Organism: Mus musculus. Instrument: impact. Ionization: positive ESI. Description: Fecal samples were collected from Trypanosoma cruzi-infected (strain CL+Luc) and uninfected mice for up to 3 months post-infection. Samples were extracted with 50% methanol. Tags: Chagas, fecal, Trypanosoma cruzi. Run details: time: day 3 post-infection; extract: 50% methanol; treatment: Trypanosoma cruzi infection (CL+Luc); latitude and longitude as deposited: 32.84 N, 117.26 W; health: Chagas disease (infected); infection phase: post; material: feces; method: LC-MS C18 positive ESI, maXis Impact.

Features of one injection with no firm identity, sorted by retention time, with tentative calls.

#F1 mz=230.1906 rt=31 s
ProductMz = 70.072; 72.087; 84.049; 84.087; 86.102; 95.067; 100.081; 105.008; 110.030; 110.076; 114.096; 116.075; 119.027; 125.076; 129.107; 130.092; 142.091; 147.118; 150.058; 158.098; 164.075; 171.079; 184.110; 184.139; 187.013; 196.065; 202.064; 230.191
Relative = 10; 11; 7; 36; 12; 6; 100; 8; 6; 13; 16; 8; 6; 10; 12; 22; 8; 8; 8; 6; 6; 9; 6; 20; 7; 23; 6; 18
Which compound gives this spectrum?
Low-mass fragments fit 158.098 C11H12N+, 147.118 C11H15+.

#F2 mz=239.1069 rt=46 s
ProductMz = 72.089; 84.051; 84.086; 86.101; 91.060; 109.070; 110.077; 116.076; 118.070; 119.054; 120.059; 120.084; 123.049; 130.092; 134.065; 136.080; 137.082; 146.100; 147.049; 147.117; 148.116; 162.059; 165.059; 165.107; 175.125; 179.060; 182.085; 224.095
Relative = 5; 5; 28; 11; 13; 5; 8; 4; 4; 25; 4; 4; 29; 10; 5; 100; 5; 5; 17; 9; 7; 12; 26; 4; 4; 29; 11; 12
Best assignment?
Tentative formulas, best first: C8H19N2O4S+ (score 0.16, explains 65%).

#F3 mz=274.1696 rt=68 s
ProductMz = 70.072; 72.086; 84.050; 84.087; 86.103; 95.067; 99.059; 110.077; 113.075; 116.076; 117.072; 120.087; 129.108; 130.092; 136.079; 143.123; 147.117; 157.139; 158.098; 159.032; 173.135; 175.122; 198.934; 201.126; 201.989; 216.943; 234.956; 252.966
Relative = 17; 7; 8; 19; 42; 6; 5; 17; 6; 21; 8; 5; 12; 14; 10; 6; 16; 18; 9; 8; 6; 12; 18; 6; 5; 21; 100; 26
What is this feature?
Reads as inorganic or metal-containing ion. A better scan would help confirm this.

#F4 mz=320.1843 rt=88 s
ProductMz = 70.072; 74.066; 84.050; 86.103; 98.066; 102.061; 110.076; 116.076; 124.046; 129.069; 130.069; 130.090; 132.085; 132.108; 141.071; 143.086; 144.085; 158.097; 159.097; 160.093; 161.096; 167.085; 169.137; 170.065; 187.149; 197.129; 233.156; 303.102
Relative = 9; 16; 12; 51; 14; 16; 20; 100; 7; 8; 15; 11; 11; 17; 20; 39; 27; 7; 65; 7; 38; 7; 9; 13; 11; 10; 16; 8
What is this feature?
Ion formula probably C13H26N3O6+. A better scan would help confirm this. Much of the strong signal is not assigned to this ion.

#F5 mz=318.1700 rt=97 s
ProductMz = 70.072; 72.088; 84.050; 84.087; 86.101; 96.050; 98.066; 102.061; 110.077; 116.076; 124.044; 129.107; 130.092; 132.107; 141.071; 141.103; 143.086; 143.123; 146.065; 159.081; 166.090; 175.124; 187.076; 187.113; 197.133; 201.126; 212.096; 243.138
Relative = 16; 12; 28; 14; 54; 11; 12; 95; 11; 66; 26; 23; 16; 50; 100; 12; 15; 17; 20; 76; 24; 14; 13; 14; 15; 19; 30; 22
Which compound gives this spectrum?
Losses from the precursor: C2H5NO2 to 243.138. Low-mass fragments fit 141.071 C11H9+.

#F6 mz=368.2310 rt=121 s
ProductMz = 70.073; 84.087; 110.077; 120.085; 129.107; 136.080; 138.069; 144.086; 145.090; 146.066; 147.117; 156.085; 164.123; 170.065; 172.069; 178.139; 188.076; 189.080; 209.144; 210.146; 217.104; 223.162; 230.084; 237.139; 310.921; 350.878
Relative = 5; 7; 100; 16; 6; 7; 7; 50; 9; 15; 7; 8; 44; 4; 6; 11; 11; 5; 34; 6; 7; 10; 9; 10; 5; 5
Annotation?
Assigned ions: 237.139 C16H17N2+, 147.117 C11H15+. Likely formula C17H29N5O4 ([M+H]+, ion C17H30N5O4+). Much of the strong signal is not assigned to this ion.

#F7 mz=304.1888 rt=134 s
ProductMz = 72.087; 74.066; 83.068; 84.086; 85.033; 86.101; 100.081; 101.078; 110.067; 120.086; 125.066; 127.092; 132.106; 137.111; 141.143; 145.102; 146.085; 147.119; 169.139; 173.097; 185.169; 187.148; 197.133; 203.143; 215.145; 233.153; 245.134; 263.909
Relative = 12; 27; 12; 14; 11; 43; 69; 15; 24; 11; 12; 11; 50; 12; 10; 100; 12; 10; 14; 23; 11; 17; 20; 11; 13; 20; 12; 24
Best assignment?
Low-mass fragments fit 147.119 C11H15+, 145.102 C11H13+.

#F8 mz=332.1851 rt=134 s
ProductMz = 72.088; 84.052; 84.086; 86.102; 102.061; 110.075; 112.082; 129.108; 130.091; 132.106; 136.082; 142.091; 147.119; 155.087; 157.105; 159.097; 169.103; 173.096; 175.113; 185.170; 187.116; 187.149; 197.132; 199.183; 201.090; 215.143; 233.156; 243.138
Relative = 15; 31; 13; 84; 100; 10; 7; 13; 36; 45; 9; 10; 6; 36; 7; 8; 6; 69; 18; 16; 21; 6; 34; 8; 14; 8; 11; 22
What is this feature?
Likely formula C14H25N3O6 ([M+H]+, ion C14H26N3O6+). Much of the strong signal is not assigned to this ion.
